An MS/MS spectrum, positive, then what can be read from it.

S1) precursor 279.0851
strong (>30%): 261.0726 [C12H14NaO5+ loss of H2O] 279.0835 [C12H16NaO6+ precursor]
medium (5-30%): 111.0403 119.0830 134.9884 135.0775 [C7H12NaO+] 161.0044 175.1128 175.9892 188.9996 189.0234 190.9796 191.0143 235.0509
Assignment: Best ion formula, uncertain: C12H16NaO6+.

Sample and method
Source: Homo sapiens
Acquired on: 6545 Q-TOF LC/MS
Dose: 50 uL injection
Project: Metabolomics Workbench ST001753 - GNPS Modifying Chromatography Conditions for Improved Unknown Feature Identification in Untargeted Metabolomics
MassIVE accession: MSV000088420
